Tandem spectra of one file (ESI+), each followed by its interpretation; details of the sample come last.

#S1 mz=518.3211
• 146.9819	100 "C2H5NaO4P+"
• 459.2487	99 "C21H41NaO7P+ loss of C3H9N"
• 313.2740	68 "C19H37O3+"
• 518.3228	24 "precursor"
• 335.2564	3
• 104.1069	2
• 257.2475	2
• 239.2372	1
A weak lead: LPC 16:0, C24H50NO7P, [M+Na]+. RT 7.2 min.

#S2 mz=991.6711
• 496.3170	100 "C27H47NO5P+"
• 599.4374	24
• 478.3381	19 "C24H48NO8+"
• 510.3321	6 "C28H49NO5P+"
• 598.7191	1
• 932.6062	1
The ion is C48H101N2O14P2+. A better scan would help confirm this. RT 7.5 min.

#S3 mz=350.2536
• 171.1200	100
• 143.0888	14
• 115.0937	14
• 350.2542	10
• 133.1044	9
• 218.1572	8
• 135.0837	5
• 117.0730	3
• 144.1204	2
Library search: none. Tentative formulas, best first: C18H40NOS2+ (82% of fragment height). RT 7.4 min.

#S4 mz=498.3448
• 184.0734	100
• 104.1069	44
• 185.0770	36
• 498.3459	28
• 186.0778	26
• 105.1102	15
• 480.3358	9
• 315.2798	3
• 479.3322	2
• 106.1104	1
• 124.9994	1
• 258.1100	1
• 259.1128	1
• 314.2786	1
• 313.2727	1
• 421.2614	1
Tentative composition C24H51NO7P+. What was isolated is the M+2 isotope of that ion. RT 7.5 min.

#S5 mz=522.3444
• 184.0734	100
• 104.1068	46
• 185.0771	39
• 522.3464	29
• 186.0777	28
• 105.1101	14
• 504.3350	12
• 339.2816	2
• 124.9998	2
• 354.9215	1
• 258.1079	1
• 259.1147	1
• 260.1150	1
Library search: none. No confident formula. Mass differences fit H2O to 504.3350. By mass alone: 104.1068 C5H14NO+. RT 6.8 min.

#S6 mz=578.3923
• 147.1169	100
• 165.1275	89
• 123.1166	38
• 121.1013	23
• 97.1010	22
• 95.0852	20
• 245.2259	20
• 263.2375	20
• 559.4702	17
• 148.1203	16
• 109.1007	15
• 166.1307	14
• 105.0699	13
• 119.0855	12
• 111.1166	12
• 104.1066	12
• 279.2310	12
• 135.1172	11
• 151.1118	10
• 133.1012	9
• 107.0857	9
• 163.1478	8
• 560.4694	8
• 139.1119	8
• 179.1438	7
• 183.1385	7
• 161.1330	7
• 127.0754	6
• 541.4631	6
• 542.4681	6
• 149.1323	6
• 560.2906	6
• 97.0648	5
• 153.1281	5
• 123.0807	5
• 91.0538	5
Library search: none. No confident formula. By mass alone: 165.1275 C11H17O+, 163.1478 C12H19+, 151.1118 C10H15O+, 149.1323 C11H17+, 147.1169 C11H15+, 139.1119 C9H15O+, 135.1172 C10H15+, 133.1012 C10H13+, 127.0754 C7H11O2+, 123.1166 C9H15+, 123.0807 C8H11O+, 121.1013 C9H13+, 119.0855 C9H11+, 111.1166 C8H15+, 109.1007 C8H13+, 107.0857 C8H11+, 105.0699 C8H9+, 104.1066 C5H14NO+, 97.1010 C7H13+, 97.0648 C6H9O+, 95.0852 C7H11+, 91.0538 C7H7+. RT 6.9 min.

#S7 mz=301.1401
• 240.1474	100 "C15H21NaO+•"
• 283.2718	12
• 255.1534	5
• 178.0325	5
• 213.1032	4
• 227.2529	4
• 115.0549	4
• 238.0918	3
• 135.0707	3
• 93.0291	2
• 273.0859	2
• 215.1870	2
• 211.2649	2
• 159.1170	2
• 242.0020	2
• 284.1944	2
• 179.0923	2
• 173.1000	1
• 161.1682	1
• 202.1338	1
• 132.9255	1
• 232.1950	1
• 187.1404	1
Tentative composition C16H22NaO4+. RT 6.8 min.

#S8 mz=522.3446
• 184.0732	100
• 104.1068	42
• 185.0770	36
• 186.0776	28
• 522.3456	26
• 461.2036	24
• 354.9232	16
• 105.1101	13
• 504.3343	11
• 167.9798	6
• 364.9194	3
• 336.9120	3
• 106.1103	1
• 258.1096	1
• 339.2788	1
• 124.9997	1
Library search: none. No confident formula. Mass differences fit H2O to 504.3343. By mass alone: 104.1068 C5H14NO+. RT 7.0 min.

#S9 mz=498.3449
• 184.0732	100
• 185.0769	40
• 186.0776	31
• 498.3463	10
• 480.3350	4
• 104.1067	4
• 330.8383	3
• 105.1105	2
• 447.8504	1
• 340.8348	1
Tentative composition C24H51NO7P+. What was isolated is the M+2 isotope of that ion. RT 7.2 min.

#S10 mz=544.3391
• 184.0733	100 "C5H15NO4P+"
• 104.1068	55 "C5H14NO+"
• 485.2544	26
• 484.2520	24
• 544.3392	17 "precursor"
• 526.3296	7 "C28H49NO6P+ loss of H2O"
• 105.1101	4
• 146.9819	3
• 483.2480	2
• 258.1101	2
• 124.9997	2
Probably LPC 20:4, C28H50NO7P, as [M+H]+. RT 6.8 min.

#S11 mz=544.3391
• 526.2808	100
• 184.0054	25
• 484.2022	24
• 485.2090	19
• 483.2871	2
The ion is C28H51NO7P+. A better scan would help confirm this. Much of the strong signal is not assigned to this ion. RT 6.9 min.

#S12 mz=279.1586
• 149.0233	100 "C8H5O3+"
• 229.9239	12
• 239.9234	3
• 95.0851	3
• 109.1009	3
• 239.9026	2
• 279.1581	2 "precursor"
• 123.1174	1
• 171.2215	1
• 185.8521	1
Ion C16H23O4+, likely [M+H]+ of C16H22O4; structure open. Class: Benzene and substituted derivatives. RT 7.0 min.
Ranked candidates for C16H22O4 [M+H]+: Dibutyl phthalate, CCCCOC(=O)c1ccccc1C(=O)OCCCC: 0.30; Diisobutyl phthalate, CC(C)COC(=O)c1ccccc1C(=O)OCC(C)C: 0.08; MEHP, CCCCC(CC)COC(=O)c1ccccc1C(=O)O: 0.05; Octyl hydrogen phthalate, CCCCCCCCOC(=O)c1ccccc1C(=O)O: 0.05; other: 0.52

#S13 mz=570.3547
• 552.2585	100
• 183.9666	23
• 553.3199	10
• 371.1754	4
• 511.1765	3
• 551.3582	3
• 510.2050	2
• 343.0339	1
The ion is C30H53NO7P+. A better scan would help confirm this. Much of the strong signal is not assigned to this ion. RT 6.9 min.

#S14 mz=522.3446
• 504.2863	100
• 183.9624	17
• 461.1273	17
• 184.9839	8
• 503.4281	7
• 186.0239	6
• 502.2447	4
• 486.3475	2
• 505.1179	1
Tentative composition C26H51NO7P+. What was isolated is the M+2 isotope of that ion. RT 7.0 min.

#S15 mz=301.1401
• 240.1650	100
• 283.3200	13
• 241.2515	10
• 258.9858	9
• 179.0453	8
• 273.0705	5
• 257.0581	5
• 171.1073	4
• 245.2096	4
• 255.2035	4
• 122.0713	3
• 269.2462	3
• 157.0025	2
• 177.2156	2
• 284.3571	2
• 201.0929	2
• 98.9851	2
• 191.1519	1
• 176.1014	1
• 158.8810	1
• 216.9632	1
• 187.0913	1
The ion is C16H22NaO4+. Another ion of the same compound would help confirm this. Much of the strong signal is not assigned to this ion. RT 7.2 min.

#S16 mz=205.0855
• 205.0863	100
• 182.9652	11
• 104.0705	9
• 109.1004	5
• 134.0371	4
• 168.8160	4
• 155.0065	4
Tentative composition C12H13O3+. A better scan would help confirm this. RT 7.3 min.

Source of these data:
Organism or sample type: Homo sapiens
Acquired on: LTQ Velos ETD
Material: blood plasma
Clinical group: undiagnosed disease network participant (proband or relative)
Method: LC-MS/MS lipidomics positive mode
Data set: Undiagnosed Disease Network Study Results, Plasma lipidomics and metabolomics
